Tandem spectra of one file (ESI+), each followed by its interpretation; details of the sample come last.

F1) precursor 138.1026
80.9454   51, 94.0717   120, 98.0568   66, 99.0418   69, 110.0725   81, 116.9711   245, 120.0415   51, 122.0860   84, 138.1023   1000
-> The ion is C7H12N3+. This scan alone may not settle the call. RT 814 s.

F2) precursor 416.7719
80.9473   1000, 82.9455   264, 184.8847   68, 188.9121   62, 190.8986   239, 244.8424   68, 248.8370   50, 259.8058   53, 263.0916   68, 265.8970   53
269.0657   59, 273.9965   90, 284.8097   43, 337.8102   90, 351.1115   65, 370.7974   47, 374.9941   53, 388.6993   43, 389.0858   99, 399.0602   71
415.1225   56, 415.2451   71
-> Reads as inorganic or metal-containing ion. This scan alone may not settle the call. Confidence 0.59. RT 817 s.

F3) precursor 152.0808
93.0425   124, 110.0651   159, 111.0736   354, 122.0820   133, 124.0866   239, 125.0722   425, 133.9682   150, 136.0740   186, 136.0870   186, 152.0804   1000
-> Best ion formula, uncertain: C7H10N3O+. This scan alone may not settle the call. RT 821 s.

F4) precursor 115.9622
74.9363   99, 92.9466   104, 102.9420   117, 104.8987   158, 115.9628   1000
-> Reads as inorganic or metal-containing ion. This scan alone may not settle the call. Confidence 0.77. RT 821 s.

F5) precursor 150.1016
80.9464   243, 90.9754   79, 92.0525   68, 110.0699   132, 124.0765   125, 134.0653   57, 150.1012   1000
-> The ion is C8H12N3+. This scan alone may not settle the call. RT 830 s.

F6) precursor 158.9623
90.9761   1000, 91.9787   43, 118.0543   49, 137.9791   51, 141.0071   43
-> Probably not a sample metabolite as such: salt cluster ion, C2H2O4Na3+. This scan alone may not settle the call. Confidence 0.93. RT 831 s.

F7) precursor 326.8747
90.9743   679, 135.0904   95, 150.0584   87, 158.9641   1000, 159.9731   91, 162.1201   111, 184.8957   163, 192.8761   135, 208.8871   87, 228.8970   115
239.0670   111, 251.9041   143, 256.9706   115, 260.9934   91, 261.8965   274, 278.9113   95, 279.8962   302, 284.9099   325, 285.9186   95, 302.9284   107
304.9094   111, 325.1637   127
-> Probably not a sample metabolite as such: salt cluster ion, C2H6O6Cl2Na4K+. This scan alone may not settle the call. Confidence 0.95. RT 831 s.

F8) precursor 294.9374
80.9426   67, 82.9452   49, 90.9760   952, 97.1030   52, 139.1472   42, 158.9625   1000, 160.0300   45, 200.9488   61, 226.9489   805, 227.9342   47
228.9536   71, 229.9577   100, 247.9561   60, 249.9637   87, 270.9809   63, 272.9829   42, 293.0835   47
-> Reads as inorganic or metal-containing ion. Confidence 0.80. RT 834 s.

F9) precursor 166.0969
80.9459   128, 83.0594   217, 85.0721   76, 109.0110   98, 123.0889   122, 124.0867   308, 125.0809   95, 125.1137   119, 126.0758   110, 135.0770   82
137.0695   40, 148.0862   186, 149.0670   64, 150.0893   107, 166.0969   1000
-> The ion is C8H12N3O+. This scan alone may not settle the call. RT 837 s.

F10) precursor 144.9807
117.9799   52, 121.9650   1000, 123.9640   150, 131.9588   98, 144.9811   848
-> Reads as inorganic or metal-containing ion. Confidence 0.80. RT 841 s.

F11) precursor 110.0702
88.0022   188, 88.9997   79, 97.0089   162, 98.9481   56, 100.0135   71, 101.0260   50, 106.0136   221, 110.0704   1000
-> The ion is C5H8N3+. This scan alone may not settle the call. RT 847 s.

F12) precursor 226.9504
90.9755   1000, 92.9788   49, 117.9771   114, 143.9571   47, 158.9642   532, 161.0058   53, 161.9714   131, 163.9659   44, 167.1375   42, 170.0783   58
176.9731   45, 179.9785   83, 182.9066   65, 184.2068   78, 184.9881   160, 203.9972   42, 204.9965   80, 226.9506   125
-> Reads as inorganic or metal-containing ion. Confidence 0.80. RT 848 s.

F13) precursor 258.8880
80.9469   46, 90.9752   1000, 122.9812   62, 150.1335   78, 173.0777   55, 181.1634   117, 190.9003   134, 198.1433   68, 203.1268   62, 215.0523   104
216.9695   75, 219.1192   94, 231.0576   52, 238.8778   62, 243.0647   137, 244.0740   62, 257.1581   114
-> Probably not a sample metabolite as such: salt cluster ion, CH5O4Cl2Na3K+. This scan alone may not settle the call. Confidence 0.94. RT 849 s.

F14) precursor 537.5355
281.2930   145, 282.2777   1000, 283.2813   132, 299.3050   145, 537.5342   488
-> [M+H]+ of C34H68N2O2; a weak lead is N-[2-(hexadecanoylamino)ethyl]hexadecanamide, CCCCCCCCCCCCCCCC(=O)NCCNC(=O)CCCCCCCCCCCCCCC or something close to it. Confidence 0.68. RT 853 s.
Candidates for C34H68N2O2 [M+H]+, with the chance of each: N-[2-(hexadecanoylamino)ethyl]hexadecanamide, CCCCCCCCCCCCCCCC(=O)NCCNC(=O)CCCCCCCCCCCCCCC (68%) | none of these (32%)
Peak formulas, by exact mass: 281.2930: C18H37N2+ | 282.2777: C18H36NO+ | 299.3050: C18H39N2O+ | 537.5342: precursor

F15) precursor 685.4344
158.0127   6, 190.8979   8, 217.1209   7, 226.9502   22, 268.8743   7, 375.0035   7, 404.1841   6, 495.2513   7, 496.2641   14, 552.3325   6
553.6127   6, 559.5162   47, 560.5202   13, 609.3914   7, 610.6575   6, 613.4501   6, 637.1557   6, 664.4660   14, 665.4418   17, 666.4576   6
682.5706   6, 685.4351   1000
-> The ion is C42H63NaO4P+. This ion alone may not settle the call. RT 858 s.

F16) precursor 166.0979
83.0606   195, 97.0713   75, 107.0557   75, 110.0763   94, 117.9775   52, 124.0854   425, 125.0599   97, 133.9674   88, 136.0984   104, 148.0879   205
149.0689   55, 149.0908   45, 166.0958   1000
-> Best ion formula, uncertain: C8H12N3O+. RT 868 s.

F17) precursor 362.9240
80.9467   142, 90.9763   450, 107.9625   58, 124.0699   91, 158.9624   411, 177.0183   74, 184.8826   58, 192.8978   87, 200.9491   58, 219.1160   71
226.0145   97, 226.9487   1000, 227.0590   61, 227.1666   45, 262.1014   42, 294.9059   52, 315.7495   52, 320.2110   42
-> Reads as inorganic or metal-containing ion. Confidence 0.80. RT 868 s.

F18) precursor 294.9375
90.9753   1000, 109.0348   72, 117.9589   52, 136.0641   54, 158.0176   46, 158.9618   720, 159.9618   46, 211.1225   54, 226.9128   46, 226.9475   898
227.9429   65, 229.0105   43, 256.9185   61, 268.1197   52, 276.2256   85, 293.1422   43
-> Reads as inorganic or metal-containing ion. Confidence 0.80. RT 870 s.

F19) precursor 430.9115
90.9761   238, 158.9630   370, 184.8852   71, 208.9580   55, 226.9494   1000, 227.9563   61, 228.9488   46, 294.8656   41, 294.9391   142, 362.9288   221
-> Reads as inorganic or metal-containing ion. Confidence 0.80. RT 872 s.

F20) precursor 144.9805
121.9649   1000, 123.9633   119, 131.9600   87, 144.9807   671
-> Reads as inorganic or metal-containing ion. This scan alone may not settle the call. Confidence 0.77. RT 874 s.

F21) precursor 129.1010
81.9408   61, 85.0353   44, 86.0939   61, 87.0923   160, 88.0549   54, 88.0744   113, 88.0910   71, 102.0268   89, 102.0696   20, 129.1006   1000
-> The ion is C6H13N2O+. This scan alone may not settle the call. RT 875 s.

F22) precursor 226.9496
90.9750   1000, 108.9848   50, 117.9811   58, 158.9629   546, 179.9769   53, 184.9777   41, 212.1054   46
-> Probably not a sample metabolite as such: salt cluster ion, C3HO4F3Na3+. This scan alone may not settle the call. Confidence 0.95. RT 876 s.

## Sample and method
Sample origin: Citrus sinensis
Acquired on: maXis 4G
Preparation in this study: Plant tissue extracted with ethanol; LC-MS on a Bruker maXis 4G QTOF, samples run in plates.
Sample metadata: material: Roots; hlb disease rating: 3; genotype: rootstock: Swingle; strain: Valencia
Project: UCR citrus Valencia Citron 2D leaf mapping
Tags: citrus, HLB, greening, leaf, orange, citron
